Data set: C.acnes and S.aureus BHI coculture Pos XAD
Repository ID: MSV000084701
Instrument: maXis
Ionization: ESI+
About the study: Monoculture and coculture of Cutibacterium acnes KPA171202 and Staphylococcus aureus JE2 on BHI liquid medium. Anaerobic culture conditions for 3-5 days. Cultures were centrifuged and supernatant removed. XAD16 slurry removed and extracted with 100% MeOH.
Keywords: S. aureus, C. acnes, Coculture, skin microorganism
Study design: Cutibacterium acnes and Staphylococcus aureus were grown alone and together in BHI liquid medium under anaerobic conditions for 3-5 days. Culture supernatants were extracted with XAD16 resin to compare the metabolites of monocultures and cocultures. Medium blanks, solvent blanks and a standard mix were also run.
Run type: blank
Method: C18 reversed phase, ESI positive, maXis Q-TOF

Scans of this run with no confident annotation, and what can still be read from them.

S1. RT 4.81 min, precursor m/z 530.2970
101.073 | 80
120.078 | 177
127.087 | 364
155.081 | 404 [C7H11N2O2+]
169.065 | 94 [C12H9O+]
183.146 | 121
197.130 | 243
209.094 | 77
229.154 | 1000 [C11H21N2O3+]
230.156 | 261
284.133 | 81 [C11H18N5O4+]
302.149 | 173 [C16H20N3O3+]
337.214 | 85 [C23H29O2+]
399.208 | 84 [C26H27N2O2+]
Best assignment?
Ion C27H40N5O6+, likely [M+H]+ of C27H39N5O6; structure open. Likely class: Polypeptides. This scan alone may not settle the call.
Structure candidates for C27H39N5O6 [M+H]+, most likely first: CCC(C)C(NC(=O)C1CCCN1C(=O)C(Cc1ccccc1)NC(=O)C1CCCN1C(=O)CN)C(=O)O 40%; CC(C)CC(NC(=O)C1CCCN1C(=O)C(Cc1ccccc1)NC(=O)C1CCCN1C(=O)CN)C(=O)O 17%; something else 43%

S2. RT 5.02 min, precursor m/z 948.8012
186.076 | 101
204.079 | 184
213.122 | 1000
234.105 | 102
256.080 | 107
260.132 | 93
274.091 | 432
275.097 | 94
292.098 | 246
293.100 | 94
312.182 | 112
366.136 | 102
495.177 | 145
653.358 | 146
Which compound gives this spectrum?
Ion formula probably C61H106NO6+. Some main peaks are unassigned, so the spectrum may be mixed.

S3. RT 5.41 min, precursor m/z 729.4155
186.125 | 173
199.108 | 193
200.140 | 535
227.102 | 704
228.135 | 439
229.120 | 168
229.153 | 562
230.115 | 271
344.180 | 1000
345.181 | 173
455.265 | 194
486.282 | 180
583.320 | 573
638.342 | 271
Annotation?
No annotation.

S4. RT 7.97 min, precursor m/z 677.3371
229.157 | 90 [C16H21O+]
230.112 | 70
278.013 | 58
289.115 | 63
302.148 | 60
307.097 | 63
339.256 | 63
361.081 | 82
469.244 | 72
515.284 | 1000
516.283 | 195
517.291 | 84
675.377 | 67
677.333 | 590 [precursor]
What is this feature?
Ion C30H54NaO15+, likely [M+Na]+ of C30H54O15; structure open. This scan alone may not settle the call.
